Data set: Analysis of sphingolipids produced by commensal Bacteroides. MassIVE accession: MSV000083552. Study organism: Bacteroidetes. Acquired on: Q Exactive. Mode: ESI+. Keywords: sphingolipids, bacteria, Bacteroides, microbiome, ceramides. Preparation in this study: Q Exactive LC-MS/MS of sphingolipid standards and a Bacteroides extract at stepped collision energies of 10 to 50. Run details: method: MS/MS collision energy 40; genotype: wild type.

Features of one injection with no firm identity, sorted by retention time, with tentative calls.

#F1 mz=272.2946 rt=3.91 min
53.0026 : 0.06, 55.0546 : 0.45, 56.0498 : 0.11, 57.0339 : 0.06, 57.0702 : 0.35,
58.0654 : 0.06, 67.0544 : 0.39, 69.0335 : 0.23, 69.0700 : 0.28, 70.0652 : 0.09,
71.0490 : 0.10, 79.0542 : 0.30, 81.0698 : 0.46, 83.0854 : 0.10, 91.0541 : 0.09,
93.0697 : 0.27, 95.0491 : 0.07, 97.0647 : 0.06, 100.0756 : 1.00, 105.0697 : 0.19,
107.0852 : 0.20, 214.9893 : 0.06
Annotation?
Ion C17H38NO+, likely [M+NH4]+ of C17H34O; structure open.

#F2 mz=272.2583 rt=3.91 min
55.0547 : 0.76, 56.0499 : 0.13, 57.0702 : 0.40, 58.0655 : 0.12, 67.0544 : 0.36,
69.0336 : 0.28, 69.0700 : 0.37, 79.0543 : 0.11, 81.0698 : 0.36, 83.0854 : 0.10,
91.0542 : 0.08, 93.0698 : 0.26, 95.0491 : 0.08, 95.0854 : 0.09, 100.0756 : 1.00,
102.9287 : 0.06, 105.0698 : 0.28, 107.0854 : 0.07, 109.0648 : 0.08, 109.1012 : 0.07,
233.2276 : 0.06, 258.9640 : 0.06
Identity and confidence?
Ion C16H34NO2+, likely [M+H]+ of C16H33NO2; structure open. Estimated probability 0.85.
Peak formulas, by exact mass: 109.1012 C8H13+ | 109.0648 C7H9O+ | 107.0854 C8H11+ | 105.0698 C8H9+ | 100.0756 C5H10NO+ | 95.0854 C7H11+ | 95.0491 C6H7O+ | 93.0698 C7H9+ | 91.0542 C7H7+ | 83.0854 C6H11+ | 81.0698 C6H9+ | 79.0543 C6H7+ | 69.0700 C5H9+ | 69.0336 C4H5O+ | 67.0544 C5H7+ | 58.0655 C3H8N+ | 57.0702 C4H9+ | 56.0499 C3H6N+ | 55.0547 C4H7+

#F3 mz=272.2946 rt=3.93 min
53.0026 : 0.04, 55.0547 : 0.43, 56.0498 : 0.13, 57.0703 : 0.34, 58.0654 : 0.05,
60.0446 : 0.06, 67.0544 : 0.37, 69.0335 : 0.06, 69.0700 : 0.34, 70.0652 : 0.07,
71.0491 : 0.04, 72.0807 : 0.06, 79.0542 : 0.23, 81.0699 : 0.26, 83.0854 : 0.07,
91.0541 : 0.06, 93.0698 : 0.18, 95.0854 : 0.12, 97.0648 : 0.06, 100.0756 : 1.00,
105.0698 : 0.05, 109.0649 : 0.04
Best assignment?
Ion C17H38NO+, likely [M+NH4]+ of C17H34O; structure open. Estimated probability 0.89.
Peak formulas, by exact mass: 95.0854 C7H11+ | 83.0854 C6H11+ | 81.0699 C6H9+ | 71.0491 C4H7O+ | 69.0700 C5H9+ | 67.0544 C5H7+ | 57.0703 C4H9+ | 55.0547 C4H7+

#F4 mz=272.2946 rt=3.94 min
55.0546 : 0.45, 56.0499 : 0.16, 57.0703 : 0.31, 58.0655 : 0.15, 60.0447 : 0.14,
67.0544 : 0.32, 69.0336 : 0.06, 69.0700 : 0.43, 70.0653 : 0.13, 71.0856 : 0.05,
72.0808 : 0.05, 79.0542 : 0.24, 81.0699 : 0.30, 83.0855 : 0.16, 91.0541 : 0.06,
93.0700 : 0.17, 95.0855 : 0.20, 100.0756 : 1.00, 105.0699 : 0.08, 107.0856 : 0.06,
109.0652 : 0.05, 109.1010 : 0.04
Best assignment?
Ion C17H38NO+, likely [M+NH4]+ of C17H34O; structure open. Estimated probability 0.89.
Peak formulas, by exact mass: 95.0855 C7H11+ | 83.0855 C6H11+ | 81.0699 C6H9+ | 71.0856 C5H11+ | 69.0700 C5H9+ | 67.0544 C5H7+ | 57.0703 C4H9+ | 55.0546 C4H7+

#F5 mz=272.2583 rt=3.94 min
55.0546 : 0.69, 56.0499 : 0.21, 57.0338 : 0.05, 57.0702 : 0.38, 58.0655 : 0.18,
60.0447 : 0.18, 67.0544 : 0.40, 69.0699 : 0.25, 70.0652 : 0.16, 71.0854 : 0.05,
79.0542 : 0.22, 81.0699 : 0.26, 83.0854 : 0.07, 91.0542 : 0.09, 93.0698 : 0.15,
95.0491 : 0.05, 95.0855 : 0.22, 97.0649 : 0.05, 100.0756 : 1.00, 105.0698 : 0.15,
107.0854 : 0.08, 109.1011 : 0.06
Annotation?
Ion C16H34NO2+, likely [M+H]+ of C16H33NO2; structure open. Estimated probability 0.87.
Peak formulas, by exact mass: 109.1011 C8H13+ | 107.0854 C8H11+ | 105.0698 C8H9+ | 100.0756 C5H10NO+ | 97.0649 C6H9O+ | 95.0855 C7H11+ | 95.0491 C6H7O+ | 93.0698 C7H9+ | 91.0542 C7H7+ | 83.0854 C6H11+ | 81.0699 C6H9+ | 79.0542 C6H7+ | 71.0854 C5H11+ | 70.0652 C4H8N+ | 69.0699 C5H9+ | 67.0544 C5H7+ | 60.0447 C2H6NO+ | 58.0655 C3H8N+ | 57.0702 C4H9+ | 57.0338 C3H5O+ | 56.0499 C3H6N+ | 55.0546 C4H7+

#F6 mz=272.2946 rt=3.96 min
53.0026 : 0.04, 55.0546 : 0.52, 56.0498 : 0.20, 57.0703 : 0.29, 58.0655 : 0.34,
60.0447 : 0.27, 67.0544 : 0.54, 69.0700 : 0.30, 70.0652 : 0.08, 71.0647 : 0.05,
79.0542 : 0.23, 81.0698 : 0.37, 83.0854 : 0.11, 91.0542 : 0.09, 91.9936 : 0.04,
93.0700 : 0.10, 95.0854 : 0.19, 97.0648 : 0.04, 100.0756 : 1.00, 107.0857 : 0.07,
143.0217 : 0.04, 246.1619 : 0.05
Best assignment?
Composition C17H38NO+; not identified further. Estimated probability 0.99.
Peak formulas, by exact mass: 95.0854 C7H11+ | 83.0854 C6H11+ | 81.0698 C6H9+ | 69.0700 C5H9+ | 67.0544 C5H7+ | 57.0703 C4H9+ | 55.0546 C4H7+

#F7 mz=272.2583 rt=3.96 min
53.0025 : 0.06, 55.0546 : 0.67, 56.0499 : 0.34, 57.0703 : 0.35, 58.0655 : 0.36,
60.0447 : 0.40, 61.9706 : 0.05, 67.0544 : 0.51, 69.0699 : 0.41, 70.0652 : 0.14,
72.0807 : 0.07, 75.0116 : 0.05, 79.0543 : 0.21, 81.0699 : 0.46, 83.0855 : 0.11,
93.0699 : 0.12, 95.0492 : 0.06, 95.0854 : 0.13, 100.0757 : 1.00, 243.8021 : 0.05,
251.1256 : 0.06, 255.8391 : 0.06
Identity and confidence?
Ion C16H34NO2+, likely [M+H]+ of C16H33NO2; structure open. Estimated probability 0.85.
Peak formulas, by exact mass: 100.0757 C5H10NO+ | 95.0854 C7H11+ | 95.0492 C6H7O+ | 93.0699 C7H9+ | 83.0855 C6H11+ | 81.0699 C6H9+ | 79.0543 C6H7+ | 72.0807 C4H10N+ | 70.0652 C4H8N+ | 69.0699 C5H9+ | 67.0544 C5H7+ | 60.0447 C2H6NO+ | 58.0655 C3H8N+ | 57.0703 C4H9+ | 56.0499 C3H6N+ | 55.0546 C4H7+ | 53.0025 C3HO+

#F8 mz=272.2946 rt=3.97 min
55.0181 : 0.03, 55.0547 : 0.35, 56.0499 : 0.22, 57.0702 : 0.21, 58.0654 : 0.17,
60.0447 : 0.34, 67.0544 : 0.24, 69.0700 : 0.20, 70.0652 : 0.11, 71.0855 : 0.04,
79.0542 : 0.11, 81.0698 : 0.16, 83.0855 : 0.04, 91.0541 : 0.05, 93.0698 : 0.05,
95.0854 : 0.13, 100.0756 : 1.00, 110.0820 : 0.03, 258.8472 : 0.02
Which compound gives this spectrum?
Composition C17H38NO+; not identified further. Estimated probability 0.99.
Peak formulas, by exact mass: 95.0854 C7H11+ | 83.0855 C6H11+ | 81.0698 C6H9+ | 71.0855 C5H11+ | 69.0700 C5H9+ | 67.0544 C5H7+ | 57.0702 C4H9+ | 55.0547 C4H7+

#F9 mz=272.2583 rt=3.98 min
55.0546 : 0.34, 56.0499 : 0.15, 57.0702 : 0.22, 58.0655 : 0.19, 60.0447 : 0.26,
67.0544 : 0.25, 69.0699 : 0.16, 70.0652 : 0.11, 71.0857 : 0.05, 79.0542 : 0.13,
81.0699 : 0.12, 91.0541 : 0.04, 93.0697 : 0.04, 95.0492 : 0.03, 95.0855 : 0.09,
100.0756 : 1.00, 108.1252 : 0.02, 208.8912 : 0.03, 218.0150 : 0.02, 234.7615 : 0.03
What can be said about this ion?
Ion C16H34NO2+, likely [M+H]+ of C16H33NO2; structure open. Estimated probability 0.87.
Peak formulas, by exact mass: 100.0756 C5H10NO+ | 95.0855 C7H11+ | 91.0541 C7H7+ | 81.0699 C6H9+ | 79.0542 C6H7+ | 71.0857 C5H11+ | 70.0652 C4H8N+ | 69.0699 C5H9+ | 67.0544 C5H7+ | 60.0447 C2H6NO+ | 58.0655 C3H8N+ | 57.0702 C4H9+ | 56.0499 C3H6N+ | 55.0546 C4H7+

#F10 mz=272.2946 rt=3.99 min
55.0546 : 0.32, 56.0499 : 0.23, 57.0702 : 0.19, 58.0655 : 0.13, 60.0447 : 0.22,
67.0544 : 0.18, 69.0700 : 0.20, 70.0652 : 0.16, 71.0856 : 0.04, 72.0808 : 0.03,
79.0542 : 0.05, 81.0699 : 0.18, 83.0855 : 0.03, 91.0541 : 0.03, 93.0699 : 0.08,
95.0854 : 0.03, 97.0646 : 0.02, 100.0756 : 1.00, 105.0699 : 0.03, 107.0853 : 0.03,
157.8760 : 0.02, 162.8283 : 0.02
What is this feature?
Composition C17H38NO+; not identified further. Estimated probability 0.99.
Peak formulas, by exact mass: 81.0699 C6H9+ | 69.0700 C5H9+ | 67.0544 C5H7+ | 57.0702 C4H9+ | 55.0546 C4H7+

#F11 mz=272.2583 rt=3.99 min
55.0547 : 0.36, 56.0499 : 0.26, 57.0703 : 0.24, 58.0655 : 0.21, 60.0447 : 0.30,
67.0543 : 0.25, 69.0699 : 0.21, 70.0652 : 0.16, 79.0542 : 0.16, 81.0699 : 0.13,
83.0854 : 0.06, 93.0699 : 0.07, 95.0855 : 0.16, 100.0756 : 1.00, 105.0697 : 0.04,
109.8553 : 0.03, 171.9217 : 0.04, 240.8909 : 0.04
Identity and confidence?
Ion C16H34NO2+, likely [M+H]+ of C16H33NO2; structure open. Estimated probability 0.87.
Peak formulas, by exact mass: 100.0756 C5H10NO+ | 95.0855 C7H11+ | 93.0699 C7H9+ | 83.0854 C6H11+ | 81.0699 C6H9+ | 79.0542 C6H7+ | 70.0652 C4H8N+ | 69.0699 C5H9+ | 67.0543 C5H7+ | 60.0447 C2H6NO+ | 58.0655 C3H8N+ | 57.0703 C4H9+ | 56.0499 C3H6N+ | 55.0547 C4H7+

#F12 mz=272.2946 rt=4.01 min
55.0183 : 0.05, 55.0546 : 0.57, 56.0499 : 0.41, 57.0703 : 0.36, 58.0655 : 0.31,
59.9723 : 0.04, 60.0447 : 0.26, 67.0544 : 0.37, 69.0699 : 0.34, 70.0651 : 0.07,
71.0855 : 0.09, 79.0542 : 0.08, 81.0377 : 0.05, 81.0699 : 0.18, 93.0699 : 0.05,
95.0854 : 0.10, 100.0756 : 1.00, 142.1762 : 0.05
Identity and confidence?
Composition C17H38NO+; not identified further. Estimated probability 0.99.
Peak formulas, by exact mass: 95.0854 C7H11+ | 81.0699 C6H9+ | 71.0855 C5H11+ | 69.0699 C5H9+ | 67.0544 C5H7+ | 57.0703 C4H9+ | 55.0546 C4H7+

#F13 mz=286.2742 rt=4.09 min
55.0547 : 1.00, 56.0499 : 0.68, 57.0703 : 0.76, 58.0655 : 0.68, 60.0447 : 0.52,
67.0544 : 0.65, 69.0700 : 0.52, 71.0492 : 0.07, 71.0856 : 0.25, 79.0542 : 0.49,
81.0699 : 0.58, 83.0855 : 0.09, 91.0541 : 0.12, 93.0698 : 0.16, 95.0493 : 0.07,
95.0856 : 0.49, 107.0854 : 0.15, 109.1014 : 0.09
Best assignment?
Ion C17H36NO2+, likely [M+H]+ of C17H35NO2; structure open. Estimated probability 0.85.
Peak formulas, by exact mass: 109.1014 C8H13+ | 107.0854 C8H11+ | 95.0856 C7H11+ | 95.0493 C6H7O+ | 93.0698 C7H9+ | 91.0541 C7H7+ | 83.0855 C6H11+ | 81.0699 C6H9+ | 79.0542 C6H7+ | 71.0856 C5H11+ | 71.0492 C4H7O+ | 69.0700 C5H9+ | 67.0544 C5H7+ | 60.0447 C2H6NO+ | 58.0655 C3H8N+ | 57.0703 C4H9+ | 56.0499 C3H6N+ | 55.0547 C4H7+

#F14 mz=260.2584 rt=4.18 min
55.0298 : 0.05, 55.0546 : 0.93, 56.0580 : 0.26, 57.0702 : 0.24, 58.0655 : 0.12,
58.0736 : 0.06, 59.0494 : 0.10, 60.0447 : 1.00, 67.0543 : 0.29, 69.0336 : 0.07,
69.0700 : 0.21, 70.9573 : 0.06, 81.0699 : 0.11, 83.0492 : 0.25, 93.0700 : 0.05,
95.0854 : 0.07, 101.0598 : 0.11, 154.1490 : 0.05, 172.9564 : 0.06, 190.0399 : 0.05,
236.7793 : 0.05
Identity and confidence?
Ion C15H34NO2+, likely [M+H]+ of C15H33NO2; structure open. Estimated probability 0.86.
Peak formulas, by exact mass: 101.0598 C5H9O2+ | 95.0854 C7H11+ | 93.0700 C7H9+ | 83.0492 C5H7O+ | 81.0699 C6H9+ | 69.0700 C5H9+ | 69.0336 C4H5O+ | 67.0543 C5H7+ | 60.0447 C2H6NO+ | 59.0494 C3H7O+ | 58.0655 C3H8N+ | 57.0702 C4H9+ | 55.0546 C4H7+

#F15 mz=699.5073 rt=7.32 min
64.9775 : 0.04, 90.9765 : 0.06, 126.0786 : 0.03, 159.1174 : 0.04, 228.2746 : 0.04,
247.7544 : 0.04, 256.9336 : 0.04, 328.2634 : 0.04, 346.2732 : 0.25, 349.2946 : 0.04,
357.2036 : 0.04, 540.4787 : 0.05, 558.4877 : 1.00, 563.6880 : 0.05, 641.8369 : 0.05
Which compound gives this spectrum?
Probably PE-Cer 36:4;O3, C38H71N2O7P, as [M+H]+. Estimated probability 0.76.
Peak formulas, by exact mass: 558.4877 C36H64NO3+ | 346.2732 C22H36NO2+ | 328.2634 C22H34NO+

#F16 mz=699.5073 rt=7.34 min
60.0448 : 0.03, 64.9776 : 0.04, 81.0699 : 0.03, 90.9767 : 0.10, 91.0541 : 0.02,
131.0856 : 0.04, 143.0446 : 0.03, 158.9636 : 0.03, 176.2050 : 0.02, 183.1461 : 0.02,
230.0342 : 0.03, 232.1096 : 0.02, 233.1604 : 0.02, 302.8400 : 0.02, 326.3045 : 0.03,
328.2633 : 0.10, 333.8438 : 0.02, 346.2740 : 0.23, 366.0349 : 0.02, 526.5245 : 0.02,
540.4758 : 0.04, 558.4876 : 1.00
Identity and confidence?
Probably PE-Cer 36:4;O3, C38H71N2O7P, as [M+H]+. Estimated probability 0.77.
Peak formulas, by exact mass: 558.4876 C36H64NO3+ | 540.4758 C36H62NO2+ | 346.2740 C22H36NO2+ | 328.2633 C22H34NO+

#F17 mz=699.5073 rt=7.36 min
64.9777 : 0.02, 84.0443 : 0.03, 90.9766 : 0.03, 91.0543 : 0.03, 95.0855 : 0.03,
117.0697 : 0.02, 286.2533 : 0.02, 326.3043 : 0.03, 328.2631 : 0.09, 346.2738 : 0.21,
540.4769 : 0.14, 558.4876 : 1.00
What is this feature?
Probably PE-Cer 36:4;O3, C38H71N2O7P, as [M+H]+. Estimated probability 0.77.
Peak formulas, by exact mass: 558.4876 C36H64NO3+ | 540.4769 C36H62NO2+ | 346.2738 C22H36NO2+ | 328.2631 C22H34NO+

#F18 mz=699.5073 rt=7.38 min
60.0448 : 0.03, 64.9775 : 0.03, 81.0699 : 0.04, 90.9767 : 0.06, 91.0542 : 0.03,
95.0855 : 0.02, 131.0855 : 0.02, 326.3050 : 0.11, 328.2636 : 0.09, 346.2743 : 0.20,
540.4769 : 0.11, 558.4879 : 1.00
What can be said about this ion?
Probably PE-Cer 36:4;O3, C38H71N2O7P, as [M+H]+. Estimated probability 0.78.
Peak formulas, by exact mass: 558.4879 C36H64NO3+ | 540.4769 C36H62NO2+ | 346.2743 C22H36NO2+ | 328.2636 C22H34NO+ | 326.3050 C20H40NO2+

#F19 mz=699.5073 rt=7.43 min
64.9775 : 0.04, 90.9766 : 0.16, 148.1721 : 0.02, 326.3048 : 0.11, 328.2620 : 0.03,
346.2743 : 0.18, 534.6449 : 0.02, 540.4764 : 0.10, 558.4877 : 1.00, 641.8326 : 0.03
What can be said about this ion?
Probably PE-Cer 36:4;O3, C38H71N2O7P, as [M+H]+. Estimated probability 0.78.
Peak formulas, by exact mass: 558.4877 C36H64NO3+ | 540.4764 C36H62NO2+ | 346.2743 C22H36NO2+ | 326.3048 C20H40NO2+

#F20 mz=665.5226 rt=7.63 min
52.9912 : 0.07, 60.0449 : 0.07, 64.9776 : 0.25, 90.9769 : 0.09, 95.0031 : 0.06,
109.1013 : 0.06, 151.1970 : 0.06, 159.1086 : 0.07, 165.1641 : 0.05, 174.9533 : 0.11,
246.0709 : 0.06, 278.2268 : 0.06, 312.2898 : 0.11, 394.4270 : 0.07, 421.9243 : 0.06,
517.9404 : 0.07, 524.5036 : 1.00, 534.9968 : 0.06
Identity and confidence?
Ion C35H74N2O7P+, likely [M+H]+ of C35H73N2O7P; structure open. This scan alone may not settle the call. Estimated probability 0.90.
Peak formulas, by exact mass: 524.5036 C33H66NO3+ | 312.2898 C19H38NO2+ | 165.1641 C12H21+ | 109.1013 C8H13+ | 60.0449 C2H6NO+

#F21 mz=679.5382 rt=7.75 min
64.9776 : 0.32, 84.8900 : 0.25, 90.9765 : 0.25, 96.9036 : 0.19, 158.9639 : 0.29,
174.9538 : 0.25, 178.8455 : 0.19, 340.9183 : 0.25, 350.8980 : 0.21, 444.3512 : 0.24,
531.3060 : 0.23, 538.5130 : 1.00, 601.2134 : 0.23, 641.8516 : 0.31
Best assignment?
Composition C36H76N2O7P+; not identified further. This scan alone may not settle the call.

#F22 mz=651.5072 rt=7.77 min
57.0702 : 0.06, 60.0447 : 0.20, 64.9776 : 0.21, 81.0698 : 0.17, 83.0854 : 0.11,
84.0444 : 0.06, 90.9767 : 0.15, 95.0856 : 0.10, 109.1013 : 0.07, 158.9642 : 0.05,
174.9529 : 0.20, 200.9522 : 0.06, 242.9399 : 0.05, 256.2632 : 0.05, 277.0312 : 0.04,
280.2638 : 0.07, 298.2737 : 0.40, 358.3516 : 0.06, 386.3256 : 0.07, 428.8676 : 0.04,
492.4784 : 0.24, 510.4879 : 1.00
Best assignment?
Ion C34H72N2O7P+, likely [M+H]+ of C34H71N2O7P; structure open. Likely class: Organic phosphoric acids and derivatives. Estimated probability 0.96.
Peak formulas, by exact mass: 510.4879 C32H64NO3+ | 492.4784 C32H62NO2+ | 386.3256 C22H44NO4+ | 298.2737 C18H36NO2+ | 280.2638 C18H34NO+ | 256.2632 C16H34NO+ | 109.1013 C8H13+ | 95.0856 C7H11+ | 84.0444 C4H6NO+ | 83.0854 C6H11+ | 81.0698 C6H9+ | 60.0447 C2H6NO+ | 57.0702 C4H9+
